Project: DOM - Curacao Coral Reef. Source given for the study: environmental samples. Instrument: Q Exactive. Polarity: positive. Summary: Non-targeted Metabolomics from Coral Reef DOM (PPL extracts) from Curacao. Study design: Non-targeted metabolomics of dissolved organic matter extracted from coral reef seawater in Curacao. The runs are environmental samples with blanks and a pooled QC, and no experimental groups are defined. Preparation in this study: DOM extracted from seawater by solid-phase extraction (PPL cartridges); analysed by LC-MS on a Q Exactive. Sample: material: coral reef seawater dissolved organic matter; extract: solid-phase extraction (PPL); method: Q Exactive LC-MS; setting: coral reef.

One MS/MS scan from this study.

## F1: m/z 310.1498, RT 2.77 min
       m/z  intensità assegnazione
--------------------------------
   85.0285        765  C4H5O2+
   95.0493        221   C6H7O+
   97.0283        409  C5H5O2+
   99.0441        223  C5H7O2+
  109.0648        175   C7H9O+
  110.0600        194
  111.0440        216  C6H7O2+
  117.0546        999  C5H9O3+
  124.0756        319
  127.0388        932  C6H7O3+
  137.0598        208  C8H9O2+
  139.0390        350  C7H7O3+
  165.0547        230  C9H9O3+
  169.0497        354  C8H9O4+
  183.0649        161 C9H11O4+
  194.1036        397
  201.0751        173 C9H13O5+
  204.1023        189
  206.0818        158 C11H12NO3+
  218.0815        163
  225.0763        191 C11H13O5+ loss of CH11NO3
  229.0700        366 C10H13O6+ loss of C2H11NO2
  232.0969        244
  246.1117        421
  250.1441        205
  261.0970        264 C11H17O7+ loss of CH7NO
  264.1234        382
  265.1189        227
  268.1297        166
  274.1049        368 C12H18O7+•
  292.0823        250
  292.1187        953
  292.1550        506
  292.1908        238
  293.1141        732
  293.1505        301
Ion formula probably C12H24NO8+. The call may need more than this one scan. Estimated probability 0.59.
